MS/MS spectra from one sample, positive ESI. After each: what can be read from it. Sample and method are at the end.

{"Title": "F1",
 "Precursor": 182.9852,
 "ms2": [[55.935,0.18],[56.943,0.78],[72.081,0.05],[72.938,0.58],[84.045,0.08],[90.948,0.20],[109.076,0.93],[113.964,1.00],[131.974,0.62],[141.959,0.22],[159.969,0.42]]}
Reads as inorganic or metal-containing ion. tR 1.2 min. CE 57.

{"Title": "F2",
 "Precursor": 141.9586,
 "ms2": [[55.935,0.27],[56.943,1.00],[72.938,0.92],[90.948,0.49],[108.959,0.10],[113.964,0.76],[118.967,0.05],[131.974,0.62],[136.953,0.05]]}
Reads as inorganic or metal-containing ion. tR 1.2 min. CE 57.

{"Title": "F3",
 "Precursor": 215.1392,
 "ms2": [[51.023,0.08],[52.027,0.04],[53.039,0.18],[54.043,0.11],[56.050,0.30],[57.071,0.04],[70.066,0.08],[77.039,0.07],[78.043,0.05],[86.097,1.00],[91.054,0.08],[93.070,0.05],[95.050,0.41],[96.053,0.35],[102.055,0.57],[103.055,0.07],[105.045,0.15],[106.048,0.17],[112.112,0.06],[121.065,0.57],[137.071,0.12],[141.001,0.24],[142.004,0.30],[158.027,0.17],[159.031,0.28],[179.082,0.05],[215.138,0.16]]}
Ion formula probably C10H19N2O3+. A better scan would help confirm this. The spectrum may be mixed. tR 1.3 min. CE 57.
Peak assignments: m/z 215.138 precursor; m/z 137.071 C7H9N2O+; m/z 121.065 C8H9O+; m/z 112.112 C7H14N+; m/z 105.045 C6H5N2+; m/z 103.055 C8H7+; m/z 102.055 C4H8NO2+; m/z 95.050 C6H7O+; m/z 93.070 C7H9+; m/z 91.054 C7H7+; m/z 86.097 C5H12N+; m/z 77.039 C6H5+; m/z 70.066 C4H8N+; m/z 57.071 C4H9+; m/z 56.050 C3H6N+; m/z 53.039 C4H5+; m/z 51.023 C4H3+

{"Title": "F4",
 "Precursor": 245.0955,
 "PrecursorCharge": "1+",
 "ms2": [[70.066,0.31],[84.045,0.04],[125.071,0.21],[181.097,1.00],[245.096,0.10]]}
Tentatively Cyclo(L-Pro-OMet), C[S+]([O-])CCC1NC(=O)C2CCCN2C1=O or a related isomer (C10H16N2O3S, [M+H]+). Likely class: Carboxylic acids and derivatives. tR 1.2 min. CE 57.
Chance of each structure for C10H16N2O3S [M+H]+: Cyclo(L-Pro-OMet), C[S+]([O-])CCC1NC(=O)C2CCCN2C1=O 0.66; something else 0.34
Peak assignments: m/z 245.096 precursor; m/z 181.097 C9H13N2O2+; m/z 125.071 C6H9N2O+; m/z 84.045 C4H6NO+; m/z 70.066 C4H8N+

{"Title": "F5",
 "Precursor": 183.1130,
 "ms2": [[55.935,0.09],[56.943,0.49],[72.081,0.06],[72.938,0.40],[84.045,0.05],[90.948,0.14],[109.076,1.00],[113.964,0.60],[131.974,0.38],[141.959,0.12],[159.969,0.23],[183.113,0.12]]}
Reads as inorganic or metal-containing ion. A better scan would help confirm this. The spectrum may be mixed. tR 1.2 min. CE 57.

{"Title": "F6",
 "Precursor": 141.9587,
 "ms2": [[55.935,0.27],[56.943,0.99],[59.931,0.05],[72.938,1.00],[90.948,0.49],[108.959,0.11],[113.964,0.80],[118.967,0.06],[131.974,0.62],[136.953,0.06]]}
Reads as inorganic or metal-containing ion. tR 1.1 min. CE 57.

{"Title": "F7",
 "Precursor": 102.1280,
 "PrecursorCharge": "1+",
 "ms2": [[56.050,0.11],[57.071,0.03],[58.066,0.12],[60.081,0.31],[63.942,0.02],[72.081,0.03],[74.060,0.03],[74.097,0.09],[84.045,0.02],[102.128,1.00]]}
Composition C6H16N+; not identified further. Likely class: Organonitrogen compounds. A better scan would help confirm this. tR 1.2 min. CE 57.
Peak assignments: m/z 102.128 precursor; m/z 74.097 C4H12N+; m/z 72.081 C4H10N+; m/z 60.081 C3H10N+; m/z 58.066 C3H8N+; m/z 57.071 C4H9+

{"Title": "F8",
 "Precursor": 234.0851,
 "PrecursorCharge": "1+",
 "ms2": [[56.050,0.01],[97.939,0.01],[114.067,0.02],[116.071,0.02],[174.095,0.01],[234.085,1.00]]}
Ion formula probably C9H13N3NaO3+. Another ion of the same compound would help confirm this. tR 1.1 min. CE 57.
Peak assignments: m/z 234.085 precursor; m/z 116.071 C5H10NO2+; m/z 114.067 C4H8N3O+; m/z 56.050 C3H6N+

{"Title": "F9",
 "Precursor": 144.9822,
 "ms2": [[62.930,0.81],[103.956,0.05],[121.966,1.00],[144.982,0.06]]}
Reads as inorganic or metal-containing ion. tR 1.1 min. CE 57.

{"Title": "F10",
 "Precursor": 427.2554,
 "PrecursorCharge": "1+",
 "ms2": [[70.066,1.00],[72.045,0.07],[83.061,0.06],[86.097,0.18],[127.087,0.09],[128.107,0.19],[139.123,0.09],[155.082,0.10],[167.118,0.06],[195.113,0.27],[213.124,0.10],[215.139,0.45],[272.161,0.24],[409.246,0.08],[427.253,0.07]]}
Likely formula C20H34N4O6 ([M+H]+, ion C20H35N4O6+). Likely class: Polypeptides. tR 1.2 min. CE 57.
Chance of each structure for C20H34N4O6 [M+H]+: CC(=O)NC(CC(C)C)C(=O)NCC(=O)N1CCCC1C(=O)NC(C(=O)O)C(C)C (in silico) 0.12; something else 0.88
Peak assignments: m/z 427.253 precursor; m/z 409.246 C20H33N4O5+; m/z 272.161 C12H22N3O4+; m/z 215.139 C10H19N2O3+; m/z 213.124 C10H17N2O3+; m/z 195.113 C10H15N2O2+; m/z 167.118 C9H15N2O+; m/z 155.082 C7H11N2O2+; m/z 139.123 C8H15N2+; m/z 128.107 C7H14NO+; m/z 127.087 C6H11N2O+; m/z 86.097 C5H12N+; m/z 83.061 C4H7N2+; m/z 72.045 C3H6NO+; m/z 70.066 C4H8N+

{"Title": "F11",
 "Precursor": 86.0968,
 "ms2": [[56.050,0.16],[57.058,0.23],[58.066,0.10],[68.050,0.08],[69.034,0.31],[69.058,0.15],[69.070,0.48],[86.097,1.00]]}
Likely formula C5H11N ([M+H]+, ion C5H12N+). tR 1.2 min. CE 57.
Chance of each structure for C5H11N [M+H]+: pentan-2-imine, CCCC(C)=N 0.15; Piperidine, C1CCNCC1 0.10; something else 0.75
Peak assignments: m/z 86.097 precursor; m/z 69.070 C5H9+; m/z 58.066 C3H8N+; m/z 56.050 C3H6N+

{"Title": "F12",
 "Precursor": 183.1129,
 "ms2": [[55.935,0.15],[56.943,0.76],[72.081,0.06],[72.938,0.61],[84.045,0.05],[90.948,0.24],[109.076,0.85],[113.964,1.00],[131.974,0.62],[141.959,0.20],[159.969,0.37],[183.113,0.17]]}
Composition C9H15N2O2+; not identified further. Possibly formed in the source. Much of the strong signal is not assigned to this ion. The spectrum may be mixed. tR 1.2 min. CE 57.

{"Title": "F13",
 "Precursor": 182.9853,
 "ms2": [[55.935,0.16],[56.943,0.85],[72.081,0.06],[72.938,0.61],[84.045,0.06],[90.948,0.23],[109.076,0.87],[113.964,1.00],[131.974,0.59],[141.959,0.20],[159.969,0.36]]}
Reads as inorganic or metal-containing ion. tR 1.1 min. CE 57.

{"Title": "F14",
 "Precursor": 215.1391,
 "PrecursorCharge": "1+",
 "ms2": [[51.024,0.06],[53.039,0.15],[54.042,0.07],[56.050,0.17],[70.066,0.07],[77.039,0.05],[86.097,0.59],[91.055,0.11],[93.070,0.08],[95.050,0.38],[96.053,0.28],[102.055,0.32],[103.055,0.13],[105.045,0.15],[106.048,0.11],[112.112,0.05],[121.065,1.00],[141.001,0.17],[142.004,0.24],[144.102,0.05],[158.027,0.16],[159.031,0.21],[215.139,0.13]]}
Likely formula C10H18N2O3 ([M+H]+, ion C10H19N2O3+). A better scan would help confirm this. The spectrum may be mixed. tR 1.2 min. CE 57.
Peak assignments: m/z 215.139 precursor; m/z 144.102 C7H14NO2+; m/z 121.065 C8H9O+; m/z 112.112 C7H14N+; m/z 105.045 C6H5N2+; m/z 103.055 C8H7+; m/z 102.055 C4H8NO2+; m/z 95.050 C6H7O+; m/z 93.070 C7H9+; m/z 91.055 C7H7+; m/z 86.097 C5H12N+; m/z 77.039 C6H5+; m/z 70.066 C4H8N+; m/z 56.050 C3H6N+; m/z 53.039 C4H5+; m/z 51.024 C4H3+

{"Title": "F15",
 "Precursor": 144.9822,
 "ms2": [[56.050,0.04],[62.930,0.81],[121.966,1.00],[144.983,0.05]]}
Reads as inorganic or metal-containing ion. tR 1.2 min. CE 57.

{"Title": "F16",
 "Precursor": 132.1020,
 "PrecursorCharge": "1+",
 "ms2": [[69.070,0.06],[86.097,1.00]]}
Likely formula C6H13NO2 ([M+H]+, ion C6H14NO2+). Likely class: Carboxylic acids and derivatives. tR 1.1 min. CE 57.
Chance of each structure for C6H13NO2 [M+H]+: Leucine, CC(C)CC(N)C(=O)O 0.17; Isoleucine, CCC(C)C(N)C(=O)O 0.07; something else 0.76
Peak assignments: m/z 86.097 C5H12N+; m/z 69.070 C5H9+

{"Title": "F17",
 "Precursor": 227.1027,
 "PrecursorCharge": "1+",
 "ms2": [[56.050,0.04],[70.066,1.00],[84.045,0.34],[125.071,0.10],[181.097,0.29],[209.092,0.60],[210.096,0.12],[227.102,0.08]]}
Tentatively Cyclo(Pro-Glu), O=C(O)CCC1NC(=O)C2CCCN2C1=O or a related isomer (C10H14N2O4, [M+H]+). Likely class: Carboxylic acids and derivatives. tR 1.1 min. CE 57.
Chance of each structure for C10H14N2O4 [M+H]+: Cyclo(Pro-Glu), O=C(O)CCC1NC(=O)C2CCCN2C1=O 0.64; CC(C(=O)O)N1CC(=O)N2CCCC2C1=O 0.04; something else 0.32
Peak assignments: m/z 227.102 precursor; m/z 209.092 C10H13N2O3+; m/z 181.097 C9H13N2O2+; m/z 125.071 C6H9N2O+; m/z 84.045 C4H6NO+; m/z 70.066 C4H8N+; m/z 56.050 C3H6N+

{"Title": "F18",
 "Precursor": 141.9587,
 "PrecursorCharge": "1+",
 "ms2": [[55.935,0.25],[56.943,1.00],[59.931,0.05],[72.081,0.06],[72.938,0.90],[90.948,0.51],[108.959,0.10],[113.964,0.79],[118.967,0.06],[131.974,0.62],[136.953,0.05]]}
Reads as inorganic or metal-containing ion. tR 1.3 min. CE 57.

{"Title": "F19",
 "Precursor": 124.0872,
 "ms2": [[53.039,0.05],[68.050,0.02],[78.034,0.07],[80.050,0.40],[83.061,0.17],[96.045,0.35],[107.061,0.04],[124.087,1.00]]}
Composition C6H10N3+; not identified further. A better scan would help confirm this. The spectrum may be mixed. tR 1.1 min. CE 57.
Peak assignments: m/z 124.087 precursor; m/z 107.061 C6H7N2+; m/z 83.061 C4H7N2+; m/z 80.050 C5H6N+; m/z 78.034 C5H4N+; m/z 68.050 C4H6N+; m/z 53.039 C4H5+

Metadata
Instrument: Thermo Q Exactive HF hybrid Orbitrap
Treatment: Zolmitriptan
Material: bacterial growth medium
Run type: medium control
Medium: Brain Heart Infusion
Dose: 20 µM
This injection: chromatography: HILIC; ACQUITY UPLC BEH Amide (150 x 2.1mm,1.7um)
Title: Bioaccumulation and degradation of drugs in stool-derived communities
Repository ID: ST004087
